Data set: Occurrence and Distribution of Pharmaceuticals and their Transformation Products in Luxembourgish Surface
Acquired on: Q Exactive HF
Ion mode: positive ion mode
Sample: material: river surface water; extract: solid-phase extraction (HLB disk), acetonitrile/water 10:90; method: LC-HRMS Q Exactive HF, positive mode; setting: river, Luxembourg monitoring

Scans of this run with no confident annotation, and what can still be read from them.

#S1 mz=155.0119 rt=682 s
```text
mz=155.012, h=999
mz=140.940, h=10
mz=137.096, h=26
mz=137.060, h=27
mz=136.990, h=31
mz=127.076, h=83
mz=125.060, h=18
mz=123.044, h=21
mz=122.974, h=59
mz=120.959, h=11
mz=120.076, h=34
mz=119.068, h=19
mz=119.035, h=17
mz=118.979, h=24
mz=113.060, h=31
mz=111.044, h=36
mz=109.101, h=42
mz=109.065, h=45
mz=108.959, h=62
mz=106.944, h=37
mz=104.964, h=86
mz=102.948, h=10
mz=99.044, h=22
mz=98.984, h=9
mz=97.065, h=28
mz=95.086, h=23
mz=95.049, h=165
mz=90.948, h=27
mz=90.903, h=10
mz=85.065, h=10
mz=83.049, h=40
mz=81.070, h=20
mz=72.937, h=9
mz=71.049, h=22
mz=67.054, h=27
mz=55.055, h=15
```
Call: Ion formula probably C5H4ClN4+.

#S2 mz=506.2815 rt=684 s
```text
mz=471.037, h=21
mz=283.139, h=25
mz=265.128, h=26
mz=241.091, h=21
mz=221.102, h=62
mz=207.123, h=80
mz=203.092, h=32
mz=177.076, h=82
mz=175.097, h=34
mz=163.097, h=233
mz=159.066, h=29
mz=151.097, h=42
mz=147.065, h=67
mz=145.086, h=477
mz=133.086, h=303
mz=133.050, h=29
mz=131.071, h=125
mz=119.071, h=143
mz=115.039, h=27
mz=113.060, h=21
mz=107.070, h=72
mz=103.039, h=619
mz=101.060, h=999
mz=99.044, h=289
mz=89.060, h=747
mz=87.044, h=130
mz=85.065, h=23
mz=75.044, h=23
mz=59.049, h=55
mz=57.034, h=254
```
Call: Candidate ion formulas, none certain: C20H44NO13+ 0.20. Low-mass fragments fit 145.086 C7H13O3+, 133.086 C6H13O3+, 119.071 C5H11O3+, 103.039 C4H7O3+, 101.060 C5H9O2+, 99.044 C5H7O2+, 89.060 C4H9O2+, 57.034 C3H5O+. Commonly read as 133.086 (polyethylene glycol unit), 89.060 (polyethylene glycol unit), though other structures fit.

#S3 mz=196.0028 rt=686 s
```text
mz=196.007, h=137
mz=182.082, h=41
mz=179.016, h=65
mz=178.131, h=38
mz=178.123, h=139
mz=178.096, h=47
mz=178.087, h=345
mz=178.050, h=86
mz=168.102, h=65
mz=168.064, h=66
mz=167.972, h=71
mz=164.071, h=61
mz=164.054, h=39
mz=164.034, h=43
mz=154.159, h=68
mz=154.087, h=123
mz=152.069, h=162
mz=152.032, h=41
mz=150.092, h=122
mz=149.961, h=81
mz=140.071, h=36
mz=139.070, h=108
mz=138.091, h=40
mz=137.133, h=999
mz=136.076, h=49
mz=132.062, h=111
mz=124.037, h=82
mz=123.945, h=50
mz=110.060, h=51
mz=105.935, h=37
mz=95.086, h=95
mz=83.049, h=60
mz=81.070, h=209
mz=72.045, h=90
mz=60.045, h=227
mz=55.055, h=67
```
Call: Probably not a sample metabolite as such: iron adduct ion, FeC4H12O5+. A better scan would help confirm this. Confidence 0.95.

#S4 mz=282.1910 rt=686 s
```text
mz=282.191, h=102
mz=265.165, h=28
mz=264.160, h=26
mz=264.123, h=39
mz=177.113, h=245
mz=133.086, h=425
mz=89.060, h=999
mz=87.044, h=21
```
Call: Assigned ions: 133.086 C6H13O3+, 89.060 C4H9O2+. [M+NH4]+ of C12H24O6, probably 18-Crown-6, C1COCCOCCOCCOCCOCCO1. Class: Organooxygen compounds. Confidence 0.79.
Structure candidates for C12H24O6 [M+NH4]+, most likely first: 18-Crown-6, C1COCCOCCOCCOCCOCCO1: 0.79; something else: 0.21

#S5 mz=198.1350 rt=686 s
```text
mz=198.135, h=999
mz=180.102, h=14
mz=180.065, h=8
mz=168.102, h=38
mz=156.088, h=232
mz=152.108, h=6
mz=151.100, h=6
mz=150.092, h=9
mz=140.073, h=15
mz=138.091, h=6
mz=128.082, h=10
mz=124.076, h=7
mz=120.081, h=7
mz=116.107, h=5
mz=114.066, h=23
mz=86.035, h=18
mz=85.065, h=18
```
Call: Peaks explained: 156.088 C5H10N5O+, 128.082 C5H10N3O+, 114.066 C4H8N3O+, 85.065 C5H9O+. [M+H]+ of C8H15N5O, probably Atrazine-2-hydroxy, CCNc1nc(O)nc(NC(C)C)n1. Class: Triazines. Confidence 0.77.
Structure candidates for C8H15N5O [M+H]+, most likely first: Atrazine-2-hydroxy, CCNc1nc(O)nc(NC(C)C)n1: 0.77; something else: 0.23

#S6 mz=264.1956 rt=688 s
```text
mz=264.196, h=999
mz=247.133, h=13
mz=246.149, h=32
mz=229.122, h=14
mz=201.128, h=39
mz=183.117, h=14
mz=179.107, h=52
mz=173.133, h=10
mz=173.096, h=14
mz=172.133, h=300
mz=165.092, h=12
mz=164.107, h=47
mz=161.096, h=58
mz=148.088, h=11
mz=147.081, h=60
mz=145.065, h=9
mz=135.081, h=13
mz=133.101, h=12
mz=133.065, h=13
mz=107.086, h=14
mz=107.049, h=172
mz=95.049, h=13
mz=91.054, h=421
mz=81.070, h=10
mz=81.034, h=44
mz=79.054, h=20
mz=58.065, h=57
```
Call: Ion C16H26NO2+, likely [M]+ of C16H26NO2; structure open. Class: Benzene and substituted derivatives. Confidence 0.84.
Structure candidates for C16H26NO2 [M]+, most likely first: C[N+](C)(CCCCCCC(=O)O)Cc1ccccc1 (in silico): 0.14; something else: 0.86

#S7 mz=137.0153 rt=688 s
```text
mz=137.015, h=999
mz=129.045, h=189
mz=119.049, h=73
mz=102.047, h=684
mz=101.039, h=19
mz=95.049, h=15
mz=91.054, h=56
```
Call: Ion formula probably C8H6Cl+. Confidence 0.50.

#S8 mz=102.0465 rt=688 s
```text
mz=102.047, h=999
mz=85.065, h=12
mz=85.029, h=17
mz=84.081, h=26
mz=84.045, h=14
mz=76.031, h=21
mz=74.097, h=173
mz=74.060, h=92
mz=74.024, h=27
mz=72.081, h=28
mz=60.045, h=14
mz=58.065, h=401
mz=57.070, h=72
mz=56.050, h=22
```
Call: Not annotated.
